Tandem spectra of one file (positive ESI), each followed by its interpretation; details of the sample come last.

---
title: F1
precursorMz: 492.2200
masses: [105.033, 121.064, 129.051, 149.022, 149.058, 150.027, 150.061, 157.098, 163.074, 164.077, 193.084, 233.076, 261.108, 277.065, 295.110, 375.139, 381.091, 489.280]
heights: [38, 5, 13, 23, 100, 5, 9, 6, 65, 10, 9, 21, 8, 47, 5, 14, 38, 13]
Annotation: Tentative composition C25H34NO9+. This ion alone may not settle the call. It comes off at 5.7 min.

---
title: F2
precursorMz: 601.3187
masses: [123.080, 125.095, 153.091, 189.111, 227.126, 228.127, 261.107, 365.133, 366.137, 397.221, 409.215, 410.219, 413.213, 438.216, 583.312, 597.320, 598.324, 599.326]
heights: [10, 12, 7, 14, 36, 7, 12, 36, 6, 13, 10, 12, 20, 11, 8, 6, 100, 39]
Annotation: Tentative composition C30H49O12+. This scan alone may not settle the call. Some main peaks are unassigned, so the spectrum may be mixed. It comes off at 5.7 min.

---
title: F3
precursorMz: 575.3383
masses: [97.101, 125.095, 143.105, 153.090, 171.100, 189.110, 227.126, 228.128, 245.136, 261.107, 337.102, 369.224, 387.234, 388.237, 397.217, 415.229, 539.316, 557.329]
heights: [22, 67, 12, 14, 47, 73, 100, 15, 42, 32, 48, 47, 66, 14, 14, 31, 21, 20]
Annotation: Tentative composition C29H51O11+. It comes off at 5.8 min.
Fragment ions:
- 557.329 C29H49O10+ (H2O lost)
- 415.229 C21H35O8+ (C8H16O3 lost)
- 387.234 C20H35O7+ (C9H16O4 lost)
- 369.224 C20H33O6+
- 245.136 C19H17+
- 227.126 C12H19O4+
- 153.090 C9H13O2+
- 143.105 C8H15O2+
- 125.095 C8H13O+
- 97.101 C7H13+

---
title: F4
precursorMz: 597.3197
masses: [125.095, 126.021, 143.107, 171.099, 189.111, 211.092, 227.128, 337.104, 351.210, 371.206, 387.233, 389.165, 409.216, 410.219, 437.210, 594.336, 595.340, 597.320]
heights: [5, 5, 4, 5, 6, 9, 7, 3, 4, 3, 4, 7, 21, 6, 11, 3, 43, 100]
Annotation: Tentative composition C29H50NaO11+. This scan alone may not settle the call. It comes off at 5.8 min.

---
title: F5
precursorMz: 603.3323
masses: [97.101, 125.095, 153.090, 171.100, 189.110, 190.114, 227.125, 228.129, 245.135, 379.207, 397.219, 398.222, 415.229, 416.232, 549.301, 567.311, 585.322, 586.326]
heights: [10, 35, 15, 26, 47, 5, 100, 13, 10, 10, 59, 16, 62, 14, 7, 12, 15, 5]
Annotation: Tentative composition C30H49O12+. What was isolated is the M+2 isotope of that ion. It comes off at 5.8 min.

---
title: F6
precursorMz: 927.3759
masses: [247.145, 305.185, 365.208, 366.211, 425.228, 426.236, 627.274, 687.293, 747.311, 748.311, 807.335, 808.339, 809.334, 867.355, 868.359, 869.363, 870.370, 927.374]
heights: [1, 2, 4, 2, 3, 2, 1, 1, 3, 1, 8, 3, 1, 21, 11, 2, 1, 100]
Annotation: Precursor loses C2H4O2 to 867.355, C6H12O6 to 747.311. Formula: undetermined. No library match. It comes off at 5.9 min.

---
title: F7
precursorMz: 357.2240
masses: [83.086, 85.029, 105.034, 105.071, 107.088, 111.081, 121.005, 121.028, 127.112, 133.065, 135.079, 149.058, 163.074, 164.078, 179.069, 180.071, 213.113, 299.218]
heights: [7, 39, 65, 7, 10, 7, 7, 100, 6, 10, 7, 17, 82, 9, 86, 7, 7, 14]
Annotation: Small ions: 85.029 C4H5O2+, 83.086 C6H11+. Formula: undetermined. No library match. It comes off at 6.0 min.

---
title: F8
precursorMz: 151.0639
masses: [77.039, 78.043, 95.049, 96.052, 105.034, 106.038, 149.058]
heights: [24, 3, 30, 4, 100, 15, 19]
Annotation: Tentative composition C6H7N4O+. This scan alone may not settle the call. Some main peaks are unassigned, so the spectrum may be mixed. It comes off at 6.0 min.

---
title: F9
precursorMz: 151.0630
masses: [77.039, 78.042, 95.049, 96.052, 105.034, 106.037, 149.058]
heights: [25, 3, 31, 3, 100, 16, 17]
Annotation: Composition C6H7N4O+; not identified further. This scan alone may not settle the call. Some main peaks are unassigned, so the spectrum may be mixed. It comes off at 6.1 min.

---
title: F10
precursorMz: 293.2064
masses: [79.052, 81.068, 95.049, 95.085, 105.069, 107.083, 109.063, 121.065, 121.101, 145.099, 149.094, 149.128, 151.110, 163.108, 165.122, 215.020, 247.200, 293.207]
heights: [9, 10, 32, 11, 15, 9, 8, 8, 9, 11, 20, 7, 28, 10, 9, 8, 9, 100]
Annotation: Tentative composition C16H30NaO3+. This scan alone may not settle the call. It comes off at 6.3 min.
Fragment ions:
- 293.207 C16H30NaO3+ (precursor)
- 163.108 C9H16NaO+ (C7H14O2 lost)
- 151.110 C8H16NaO+ (C8H14O2 lost)
- 149.094 C8H14NaO+ (C8H16O2 lost)
- 109.063 C5H10NaO+ (C11H20O2 lost)

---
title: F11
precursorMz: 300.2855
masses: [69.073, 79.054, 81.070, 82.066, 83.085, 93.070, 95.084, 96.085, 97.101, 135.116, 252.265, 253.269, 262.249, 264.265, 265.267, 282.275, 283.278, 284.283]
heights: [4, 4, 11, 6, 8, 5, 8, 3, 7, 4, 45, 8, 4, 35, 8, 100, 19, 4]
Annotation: Precursor loses H2O to 282.275, 2 H2O to 264.265. Small ions: 97.101 C7H13+, 83.085 C6H11+. Formula: undetermined. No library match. It comes off at 6.3 min.

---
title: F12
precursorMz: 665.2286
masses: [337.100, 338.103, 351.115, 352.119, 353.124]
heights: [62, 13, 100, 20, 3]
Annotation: Ranked ion formulas (unconfirmed): C35H37O13+ 0.14. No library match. It comes off at 6.4 min.

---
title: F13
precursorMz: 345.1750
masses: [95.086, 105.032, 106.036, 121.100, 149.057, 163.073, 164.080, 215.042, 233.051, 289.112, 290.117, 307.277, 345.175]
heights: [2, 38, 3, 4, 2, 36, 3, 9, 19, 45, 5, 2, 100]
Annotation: Precursor loses C4H8 to 289.112. Ranked ion formulas (unconfirmed): C18H25N4OS+ 0.11. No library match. It comes off at 6.5 min.

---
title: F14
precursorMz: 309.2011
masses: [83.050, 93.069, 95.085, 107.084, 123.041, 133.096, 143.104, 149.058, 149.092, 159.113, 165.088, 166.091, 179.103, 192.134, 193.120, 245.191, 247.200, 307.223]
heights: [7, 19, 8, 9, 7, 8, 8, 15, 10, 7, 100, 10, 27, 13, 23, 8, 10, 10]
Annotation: Small ions: 133.096 C5H13N2O2+. Ranked ion formulas (unconfirmed): C13H29N2O6+ 0.44. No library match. It comes off at 6.5 min.

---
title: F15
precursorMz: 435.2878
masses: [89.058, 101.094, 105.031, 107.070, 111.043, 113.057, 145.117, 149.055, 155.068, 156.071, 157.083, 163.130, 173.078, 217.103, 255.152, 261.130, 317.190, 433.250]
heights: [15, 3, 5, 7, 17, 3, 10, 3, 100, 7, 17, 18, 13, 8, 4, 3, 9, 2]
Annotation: Small ions: 107.070 C4H11O3+, 89.058 C4H9O2+. Formula: undetermined. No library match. It comes off at 6.7 min.

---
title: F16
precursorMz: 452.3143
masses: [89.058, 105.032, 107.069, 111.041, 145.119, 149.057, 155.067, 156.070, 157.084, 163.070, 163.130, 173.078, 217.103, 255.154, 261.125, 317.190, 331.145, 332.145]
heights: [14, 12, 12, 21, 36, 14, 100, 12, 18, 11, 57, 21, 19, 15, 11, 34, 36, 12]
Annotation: Small ions: 107.069 C4H11O3+, 89.058 C4H9O2+. Formula: undetermined. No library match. It comes off at 6.7 min.

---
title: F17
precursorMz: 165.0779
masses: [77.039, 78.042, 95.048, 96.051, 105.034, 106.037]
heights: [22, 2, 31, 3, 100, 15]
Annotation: Ranked ion formulas (unconfirmed): C7H9N4O+ 0.76. Top candidate: [M+H]+ of C7H8N4O. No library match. It comes off at 6.8 min.

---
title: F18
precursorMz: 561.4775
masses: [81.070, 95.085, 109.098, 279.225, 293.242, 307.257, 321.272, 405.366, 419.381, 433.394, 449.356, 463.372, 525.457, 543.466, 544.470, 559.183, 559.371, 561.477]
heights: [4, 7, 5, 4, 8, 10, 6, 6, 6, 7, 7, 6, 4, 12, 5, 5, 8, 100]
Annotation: Precursor loses H2O to 543.466, 2 H2O to 525.457. Formula: undetermined. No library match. It comes off at 6.8 min.

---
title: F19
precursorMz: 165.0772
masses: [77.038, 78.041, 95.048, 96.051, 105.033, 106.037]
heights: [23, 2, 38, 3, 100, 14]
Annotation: Ranked ion formulas (unconfirmed): C7H9N4O+ 0.57. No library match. It comes off at 6.9 min.

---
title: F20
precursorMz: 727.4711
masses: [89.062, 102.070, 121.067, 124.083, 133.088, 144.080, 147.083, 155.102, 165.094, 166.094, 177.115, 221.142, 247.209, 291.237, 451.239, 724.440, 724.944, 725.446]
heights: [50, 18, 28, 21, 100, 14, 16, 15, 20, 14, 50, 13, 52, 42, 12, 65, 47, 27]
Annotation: Tentative composition C37H68NaO12+. This ion alone may not settle the call. It comes off at 7.0 min.

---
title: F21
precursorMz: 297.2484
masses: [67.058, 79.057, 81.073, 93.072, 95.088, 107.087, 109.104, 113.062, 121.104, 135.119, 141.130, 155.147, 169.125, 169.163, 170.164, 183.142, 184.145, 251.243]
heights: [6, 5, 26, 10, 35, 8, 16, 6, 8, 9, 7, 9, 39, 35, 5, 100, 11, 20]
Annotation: Precursor loses CH2O2 to 251.243. Formula: undetermined. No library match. It comes off at 7.1 min.

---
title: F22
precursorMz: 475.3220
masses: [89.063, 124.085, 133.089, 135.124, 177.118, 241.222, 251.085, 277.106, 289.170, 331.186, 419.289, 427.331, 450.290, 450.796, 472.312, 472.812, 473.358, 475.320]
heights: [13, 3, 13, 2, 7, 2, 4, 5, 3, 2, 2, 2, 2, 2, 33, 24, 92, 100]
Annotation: Tentative composition C27H43N2O5+. The call may need more than this one scan. It comes off at 7.2 min.

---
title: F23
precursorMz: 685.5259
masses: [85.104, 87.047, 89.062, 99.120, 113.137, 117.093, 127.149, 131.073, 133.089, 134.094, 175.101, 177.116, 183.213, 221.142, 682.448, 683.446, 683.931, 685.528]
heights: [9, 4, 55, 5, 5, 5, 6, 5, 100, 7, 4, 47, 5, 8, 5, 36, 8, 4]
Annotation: Small ions: 127.149 C9H19+, 117.093 C6H13O2+. Formula: undetermined. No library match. It comes off at 7.3 min.

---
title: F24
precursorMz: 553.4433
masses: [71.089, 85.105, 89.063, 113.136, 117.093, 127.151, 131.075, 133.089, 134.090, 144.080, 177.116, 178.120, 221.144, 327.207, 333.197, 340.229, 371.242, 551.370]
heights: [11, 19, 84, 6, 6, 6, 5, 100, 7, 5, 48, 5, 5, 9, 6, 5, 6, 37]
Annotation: Composition C28H61N2O8+; not identified further. This ion alone may not settle the call. It comes off at 7.3 min.

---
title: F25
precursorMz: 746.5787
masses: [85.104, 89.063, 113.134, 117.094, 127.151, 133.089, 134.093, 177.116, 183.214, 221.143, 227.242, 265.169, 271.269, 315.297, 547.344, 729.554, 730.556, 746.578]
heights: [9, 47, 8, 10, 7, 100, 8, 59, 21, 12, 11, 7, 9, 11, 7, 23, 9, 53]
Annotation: Precursor loses NH3 to 729.554. Small ions: 113.134 C8H17+. Formula: undetermined. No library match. It comes off at 7.4 min.

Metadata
Organism: Homo sapiens
Mass spectrometer: maXis
Study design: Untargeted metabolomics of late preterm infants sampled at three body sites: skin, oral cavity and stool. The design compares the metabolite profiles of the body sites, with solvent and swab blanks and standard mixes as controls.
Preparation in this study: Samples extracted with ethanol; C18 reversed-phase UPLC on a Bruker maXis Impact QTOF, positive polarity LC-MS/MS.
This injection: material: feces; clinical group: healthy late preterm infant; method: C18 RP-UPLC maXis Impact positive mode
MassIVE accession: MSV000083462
